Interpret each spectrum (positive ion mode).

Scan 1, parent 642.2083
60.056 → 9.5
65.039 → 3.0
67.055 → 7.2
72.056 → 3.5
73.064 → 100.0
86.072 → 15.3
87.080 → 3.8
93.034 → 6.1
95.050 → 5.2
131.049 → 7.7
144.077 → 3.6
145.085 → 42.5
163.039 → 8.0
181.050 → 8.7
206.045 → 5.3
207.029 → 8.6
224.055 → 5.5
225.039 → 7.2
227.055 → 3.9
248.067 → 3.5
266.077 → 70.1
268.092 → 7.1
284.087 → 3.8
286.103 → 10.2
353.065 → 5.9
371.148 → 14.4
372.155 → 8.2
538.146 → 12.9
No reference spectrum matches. Formula: undetermined. By mass alone: 95.050 C6H7O+, 93.034 C6H5O+. Collision energy 27.5.

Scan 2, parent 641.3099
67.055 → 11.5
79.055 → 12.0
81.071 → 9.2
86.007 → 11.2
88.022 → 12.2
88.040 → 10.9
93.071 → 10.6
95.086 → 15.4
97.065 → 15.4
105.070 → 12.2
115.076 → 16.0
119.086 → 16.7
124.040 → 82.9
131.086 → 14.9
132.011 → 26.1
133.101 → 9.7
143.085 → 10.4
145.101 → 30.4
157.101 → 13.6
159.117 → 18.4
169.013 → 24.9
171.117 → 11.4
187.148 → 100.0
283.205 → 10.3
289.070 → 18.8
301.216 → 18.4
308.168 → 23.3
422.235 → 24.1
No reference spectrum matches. Formula: undetermined. By mass alone: 171.117 C13H15+, 159.117 C12H15+, 157.101 C12H13+, 145.101 C11H13+, 143.085 C11H11+, 133.101 C10H13+, 131.086 C10H11+, 124.040 C6H6NO2+, 119.086 C9H11+, 115.076 C6H11O2+, 105.070 C8H9+, 97.065 C6H9O+, 95.086 C7H11+, 93.071 C7H9+, 88.040 C3H6NO2+, 81.071 C6H9+. Collision energy 27.5.

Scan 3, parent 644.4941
55.055 → 2.6
57.071 → 37.8 C4H9+
69.071 → 3.2
71.086 → 27.5 C5H11+
73.066 → 9.6 C4H9O+
83.086 → 2.6
85.102 → 17.5 C6H13+
87.045 → 10.4 C4H7O2+
89.060 → 100.0 C4H9O2+
97.102 → 4.5 C7H13+
99.117 → 3.4
105.070 → 12.7 C8H9+
107.071 → 2.7
111.117 → 2.9
113.133 → 2.4
117.091 → 7.9 C6H13O2+
131.070 → 2.3
133.086 → 52.5 C6H13O3+
161.117 → 2.1
169.195 → 4.2 C12H25+
177.112 → 22.8 C8H17O4+
213.221 → 3.1
221.138 → 3.6
257.247 → 7.9 C16H33O2+
301.273 → 4.3
459.282 → 2.3
627.468 → 4.6 C32H67O11+
644.493 → 2.1 precursor
[M+NH4]+ of C32H66O11; a weak lead is CCCCCCCCCCCCOCCOCCOCCOCCOCCOCCOCCOCCOCCOCCO or something close to it. Collision energy 27.5.
Possible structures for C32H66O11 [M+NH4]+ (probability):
  CCCCCCCCCCCCOCCOCCOCCOCCOCCOCCOCCOCCOCCOCCO: 0.53
  none of these: 0.47

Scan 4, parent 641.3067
95.086 → 7.5 C7H11+
105.070 → 8.8 C8H9+
107.086 → 6.6 C8H11+
111.044 → 53.3 C6H7O2+
119.086 → 7.5 C9H11+
124.039 → 100.0 C6H6NO2+
131.085 → 7.6 C10H11+
139.039 → 97.1 C7H7O3+
145.101 → 10.7 C11H13+
157.102 → 8.7 C12H13+
159.117 → 9.1 C12H15+
170.109 → 8.1
171.117 → 8.3 C13H15+
173.133 → 14.7 C13H17+
181.102 → 6.1 C14H13+
185.132 → 13.9 C14H17+
187.148 → 11.2 C14H19+
201.163 → 9.6
211.148 → 13.6 C16H19+
213.164 → 15.1 C16H21+
237.164 → 5.7 C18H21+
265.158 → 8.2 C19H21O+
283.169 → 5.8 C19H23O2+
293.153 → 6.0 C20H21O2+
307.167 → 9.7
325.180 → 9.5 C21H25O3+
343.190 → 12.3 C21H27O4+
361.201 → 49.6 C21H29O5+
Best ion formula, uncertain: C34H45N2O10+. Collision energy 27.5.
Possible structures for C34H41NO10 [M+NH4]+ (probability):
  CC(=O)OC1CC(=O)OC(C)(C)C2CC(O)C3(C)C(C(O)C(OC(=O)c4cccnc4)C4(C)C(c5ccoc5)CC5OC543)C12C: 0.09
  C=C(C)C1C=CC(OC(=O)c2cccnc2)C23COC(C)(C(=O)C4(OC(C)=O)CC(C)C(OC(=O)CC)C4C2OC(=O)CC)C13: 0.05
  C=C(C)C1C=CC(OC(=O)c2ccccn2)C23COC(C)(C(=O)C4(OC(C)=O)CC(C)C(OC(=O)CC)C4C2OC(=O)CC)C13: 0.04
  none of these: 0.82

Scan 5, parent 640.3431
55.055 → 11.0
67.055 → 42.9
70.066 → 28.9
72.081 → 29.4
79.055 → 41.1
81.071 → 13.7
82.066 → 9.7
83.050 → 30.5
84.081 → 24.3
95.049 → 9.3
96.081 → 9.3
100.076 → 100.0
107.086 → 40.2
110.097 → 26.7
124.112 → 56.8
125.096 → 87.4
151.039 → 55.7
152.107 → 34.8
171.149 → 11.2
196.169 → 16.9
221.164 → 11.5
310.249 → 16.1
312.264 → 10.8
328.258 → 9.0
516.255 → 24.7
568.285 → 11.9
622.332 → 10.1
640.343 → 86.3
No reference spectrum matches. Formula: undetermined. Mass differences fit H2O to 622.332. By mass alone: 152.107 C9H14NO+, 125.096 C8H13O+, 124.112 C8H14N+, 110.097 C7H12N+, 107.086 C8H11+, 100.076 C5H10NO+, 96.081 C6H10N+, 95.049 C6H7O+, 84.081 C5H10N+, 83.050 C5H7O+, 82.066 C5H8N+, 81.071 C6H9+, 79.055 C6H7+. Collision energy 27.5.

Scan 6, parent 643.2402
70.017 → 2.9
103.040 → 3.0
105.070 → 3.6
411.143 → 7.2
412.150 → 4.4 C21H22N3O6+
425.163 → 11.0 C27H23NO4+•
426.168 → 10.5
438.132 → 4.0
439.136 → 13.2
440.194 → 4.3
441.193 → 27.7 C26H25N4O3+
442.194 → 4.5
452.145 → 4.6 C23H22N3O7+
453.152 → 14.9 C23H23N3O7+•
454.159 → 4.8
467.171 → 24.0
468.177 → 14.3 C24H26N3O7+
469.190 → 9.5 C32H25N2O2+
481.147 → 13.9 C24H23N3O8+•
482.157 → 6.0 C24H24N3O8+
495.168 → 3.9
496.170 → 16.9 C25H26N3O8+
555.224 → 22.6 C31H31N4O6+
556.225 → 3.1
583.219 → 100.0 C32H31N4O7+
584.222 → 12.0
615.244 → 6.9 C33H35N4O8+
643.238 → 65.8 precursor
Best ion formula, uncertain: C34H35N4O9+. Collision energy 27.5.

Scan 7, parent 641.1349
85.029 → 1.8
107.049 → 4.8 C7H7O+
135.044 → 2.4
141.018 → 1.0
163.039 → 4.7 C9H7O3+
169.013 → 26.7 C7H5O5+
303.049 → 100.0 C15H11O7+
304.053 → 3.8
465.102 → 3.7
641.133 → 4.9 precursor
[M+H]+ of C27H28O18; a weak lead is Nelumboside, O=C(O)C1OC(Oc2c(-c3ccc(O)c(O)c3)oc3cc(O)cc(O)c3c2=O)C(O)C(O)C1OC1OC(CO)C(O)C(O)C1O or something close to it. Likely class: Flavonoids. Collision energy 27.5.

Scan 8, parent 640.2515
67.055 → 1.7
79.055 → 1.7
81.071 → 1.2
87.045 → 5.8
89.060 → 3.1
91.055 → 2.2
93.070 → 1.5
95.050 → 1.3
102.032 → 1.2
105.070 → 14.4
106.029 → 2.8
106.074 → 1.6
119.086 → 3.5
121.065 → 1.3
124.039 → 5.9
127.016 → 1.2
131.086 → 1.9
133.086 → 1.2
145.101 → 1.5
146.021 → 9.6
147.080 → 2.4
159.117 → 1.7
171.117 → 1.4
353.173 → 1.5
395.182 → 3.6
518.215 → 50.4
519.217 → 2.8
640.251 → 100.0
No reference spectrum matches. Formula: undetermined. By mass alone: 124.039 C6H6NO2+, 119.086 C9H11+, 105.070 C8H9+, 89.060 C4H9O2+, 87.045 C4H7O2+. Collision energy 27.5.

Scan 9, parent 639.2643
69.034 → 2.0
79.055 → 2.4
81.034 → 1.8
85.029 → 2.8
91.055 → 2.2
93.070 → 2.1
103.055 → 2.3
107.049 → 3.4
119.086 → 3.2
121.101 → 10.7 C9H13+
151.075 → 2.1
163.039 → 32.0 C9H7O3+
163.075 → 2.0
165.055 → 5.5 C9H9O3+
177.055 → 54.5 C10H9O3+
191.070 → 19.2 C11H11O3+
195.065 → 2.1
217.086 → 2.9
227.106 → 2.6
257.154 → 3.9
285.148 → 5.5 C18H21O3+
313.180 → 4.5 C20H25O3+
331.191 → 4.3 C20H27O4+
345.170 → 18.2 C20H25O5+
373.201 → 52.6 C22H29O5+
374.204 → 1.9
391.211 → 100.0 C22H31O6+
392.216 → 4.7
Best ion formula, uncertain: C31H43O14+. Collision energy 27.5.

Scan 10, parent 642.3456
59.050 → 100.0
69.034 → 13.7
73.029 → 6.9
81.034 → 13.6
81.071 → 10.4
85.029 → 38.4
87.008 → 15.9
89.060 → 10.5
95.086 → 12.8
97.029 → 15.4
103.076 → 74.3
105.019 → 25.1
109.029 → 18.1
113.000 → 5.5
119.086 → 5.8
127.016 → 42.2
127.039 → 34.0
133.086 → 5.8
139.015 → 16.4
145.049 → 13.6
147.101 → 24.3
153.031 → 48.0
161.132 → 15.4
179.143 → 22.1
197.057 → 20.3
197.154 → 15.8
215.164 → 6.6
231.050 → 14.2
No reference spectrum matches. Formula: undetermined. By mass alone: 161.132 C12H17+, 147.101 C7H15O3+, 133.086 C6H13O3+, 127.039 C6H7O3+, 119.086 C9H11+, 109.029 C6H5O2+, 105.019 C3H5O4+, 103.076 C5H11O2+, 97.029 C5H5O2+, 95.086 C7H11+, 89.060 C4H9O2+, 87.008 C3H3O3+, 85.029 C4H5O2+, 81.034 C5H5O+. Collision energy 27.5.

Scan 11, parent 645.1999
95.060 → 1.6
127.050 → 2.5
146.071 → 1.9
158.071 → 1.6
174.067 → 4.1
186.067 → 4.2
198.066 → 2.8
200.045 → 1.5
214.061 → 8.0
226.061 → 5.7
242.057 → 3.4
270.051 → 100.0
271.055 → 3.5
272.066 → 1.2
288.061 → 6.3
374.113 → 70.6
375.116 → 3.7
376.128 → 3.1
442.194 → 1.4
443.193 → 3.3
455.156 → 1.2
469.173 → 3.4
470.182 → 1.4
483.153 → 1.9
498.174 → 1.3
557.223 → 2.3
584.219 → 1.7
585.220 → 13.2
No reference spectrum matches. Formula: undetermined. Collision energy 27.5.

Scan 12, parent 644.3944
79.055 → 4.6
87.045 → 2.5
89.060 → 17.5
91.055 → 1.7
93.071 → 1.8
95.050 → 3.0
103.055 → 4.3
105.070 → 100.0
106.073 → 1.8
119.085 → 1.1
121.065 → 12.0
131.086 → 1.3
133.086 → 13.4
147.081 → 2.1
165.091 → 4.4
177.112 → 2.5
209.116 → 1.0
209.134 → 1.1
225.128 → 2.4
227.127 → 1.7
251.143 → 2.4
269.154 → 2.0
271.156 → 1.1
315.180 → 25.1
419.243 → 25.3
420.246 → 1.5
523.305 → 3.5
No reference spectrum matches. Formula: undetermined. By mass alone: 133.086 C6H13O3+, 121.065 C8H9O+, 105.070 C8H9+, 89.060 C4H9O2+. Collision energy 27.5.

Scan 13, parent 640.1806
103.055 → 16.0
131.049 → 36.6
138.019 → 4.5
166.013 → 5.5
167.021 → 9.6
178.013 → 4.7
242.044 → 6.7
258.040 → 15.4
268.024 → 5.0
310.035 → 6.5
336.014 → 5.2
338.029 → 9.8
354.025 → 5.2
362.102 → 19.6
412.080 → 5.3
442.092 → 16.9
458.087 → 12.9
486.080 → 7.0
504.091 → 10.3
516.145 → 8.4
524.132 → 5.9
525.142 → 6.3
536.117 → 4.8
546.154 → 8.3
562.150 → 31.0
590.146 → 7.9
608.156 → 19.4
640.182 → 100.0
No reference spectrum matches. Formula: undetermined. Mass differences fit CH4O to 608.156. By mass alone: 103.055 C8H7+. Collision energy 27.5.

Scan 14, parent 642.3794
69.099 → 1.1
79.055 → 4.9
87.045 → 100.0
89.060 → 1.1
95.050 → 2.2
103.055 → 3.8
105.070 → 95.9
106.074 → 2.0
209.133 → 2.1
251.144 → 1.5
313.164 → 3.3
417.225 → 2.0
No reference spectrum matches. Formula: undetermined. By mass alone: 105.070 C8H9+, 87.045 C4H7O2+. Collision energy 27.5.

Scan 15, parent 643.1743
69.034 → 2.0
81.034 → 2.2
85.029 → 3.2
87.008 → 1.5
89.039 → 1.7
97.029 → 1.7
109.029 → 1.9
116.050 → 18.7
117.058 → 5.7
127.039 → 1.8
134.060 → 6.7 C8H8NO+
145.026 → 23.2
148.076 → 26.3 C9H10NO+
163.036 → 1.5
173.032 → 7.1 C7H4F3N2+
186.053 → 100.0 C9H7F3N+
187.056 → 2.0
192.066 → 4.0 C10H10NO3+
204.063 → 1.4
395.121 → 4.4
Best ion formula, uncertain: C28H30F3N2O12+. Collision energy 27.5.
Possible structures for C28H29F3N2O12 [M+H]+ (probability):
  CON=C(C(=O)OC1OC(COC(=O)CC(=O)O)C(O)C(O)C1O)c1ccccc1CON=C(C)c1cccc(C(F)(F)F)c1: 0.35
  none of these: 0.65

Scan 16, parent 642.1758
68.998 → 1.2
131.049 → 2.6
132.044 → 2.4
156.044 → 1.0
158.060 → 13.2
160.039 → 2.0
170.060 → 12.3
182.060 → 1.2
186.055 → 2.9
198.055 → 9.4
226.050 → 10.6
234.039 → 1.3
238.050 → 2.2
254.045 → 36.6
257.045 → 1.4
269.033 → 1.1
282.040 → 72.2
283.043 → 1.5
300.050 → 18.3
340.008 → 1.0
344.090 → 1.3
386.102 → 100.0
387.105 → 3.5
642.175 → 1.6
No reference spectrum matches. Tentative formulas, best first: C38H28NO9+, score 0.57. Top candidate: [M+H]+ of C38H27NO9. If C38H28NO9+: assigned ions: 386.102 C23H16NO5+, 300.050 C15H10NO6+, 282.040 C15H8NO5+, 254.045 C14H8NO4+, 226.050 C13H8NO3+, 198.055 C12H8NO2+, 170.060 C11H8NO+, 158.060 C10H8NO+. Collision energy 27.5.

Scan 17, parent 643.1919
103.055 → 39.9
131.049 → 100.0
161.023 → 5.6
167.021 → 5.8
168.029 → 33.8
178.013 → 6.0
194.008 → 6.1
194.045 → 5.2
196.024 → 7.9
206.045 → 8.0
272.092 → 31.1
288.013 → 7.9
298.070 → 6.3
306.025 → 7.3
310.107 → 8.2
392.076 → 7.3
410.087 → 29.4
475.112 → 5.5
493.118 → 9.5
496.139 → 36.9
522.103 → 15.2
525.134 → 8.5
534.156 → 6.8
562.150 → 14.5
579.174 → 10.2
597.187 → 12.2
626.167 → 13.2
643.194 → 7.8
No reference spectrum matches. Tentative formulas, best first: C34H31N2O11+, score 0.83. Top candidate: [M+H]+ of C34H30N2O11. If C34H31N2O11+: fragments: 626.167 C34H28NO11+, 597.187 C33H29N2O9+, 562.150 C33H24NO8+, 534.156 C32H24NO7+, 522.103 C26H20NO11+, 496.139 C29H22NO7+, 493.118 C32H17N2O4+, 410.087 C21H16NO8+, 392.076 C21H14NO7+, 310.107 C18H16NO4+, 306.025 C13H8NO8+, 272.092 C15H14NO4+, 206.045 C10H8NO4+, 196.024 C8H6NO5+, 194.045 C9H8NO4+, 168.029 C7H6NO4+, 161.023 C9H5O3+, 131.049 C9H7O+, 103.055 C8H7+. Mass differences fit NH3 to 626.167, CH2O2 to 597.187. Collision energy 27.5.

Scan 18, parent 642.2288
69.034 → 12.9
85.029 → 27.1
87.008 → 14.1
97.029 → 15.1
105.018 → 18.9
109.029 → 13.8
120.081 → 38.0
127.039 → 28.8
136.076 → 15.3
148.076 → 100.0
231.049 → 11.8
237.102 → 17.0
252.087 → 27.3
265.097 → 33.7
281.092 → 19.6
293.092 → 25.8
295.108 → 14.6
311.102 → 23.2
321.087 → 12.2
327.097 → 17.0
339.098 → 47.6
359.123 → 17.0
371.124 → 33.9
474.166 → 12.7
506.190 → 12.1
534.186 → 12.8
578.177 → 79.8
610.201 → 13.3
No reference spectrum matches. Tentative formulas, best first: C31H36N3O12+, score 0.10. By mass alone: 136.076 C8H10NO+, 127.039 C6H7O3+, 120.081 C8H10N+, 109.029 C6H5O2+, 105.018 C3H5O4+, 97.029 C5H5O2+, 87.008 C3H3O3+, 85.029 C4H5O2+, 69.034 C4H5O+. Collision energy 27.5.

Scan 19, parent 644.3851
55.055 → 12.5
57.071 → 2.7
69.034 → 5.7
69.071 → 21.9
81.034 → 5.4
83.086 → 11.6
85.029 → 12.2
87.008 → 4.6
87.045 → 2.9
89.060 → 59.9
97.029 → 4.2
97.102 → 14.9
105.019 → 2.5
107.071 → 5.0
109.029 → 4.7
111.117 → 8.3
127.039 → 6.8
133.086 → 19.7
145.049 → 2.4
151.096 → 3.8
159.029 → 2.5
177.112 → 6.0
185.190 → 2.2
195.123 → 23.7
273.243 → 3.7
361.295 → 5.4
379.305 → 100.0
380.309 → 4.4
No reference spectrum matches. Tentative formulas, best first: C29H58NO14+, score 0.67. Top candidate: [M+NH4]+ of C29H54O14. If C29H58NO14+: fragment formulas: 379.305 C20H43O6+, 361.295 C20H41O5+, 195.123 C8H19O5+, 177.112 C8H17O4+, 133.086 C6H13O3+, 127.039 C6H7O3+, 111.117 C8H15+, 109.029 C6H5O2+, 107.071 C4H11O3+, 97.102 C7H13+, 97.029 C5H5O2+, 89.060 C4H9O2+, 87.008 C3H3O3+, 85.029 C4H5O2+, 83.086 C6H11+, 81.034 C5H5O+, 69.071 C5H9+, 69.034 C4H5O+, 55.055 C4H7+. Collision energy 27.5.

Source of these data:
Source given for the study: Scutellaria barbata
Instrument: Q Exactive
Dataset: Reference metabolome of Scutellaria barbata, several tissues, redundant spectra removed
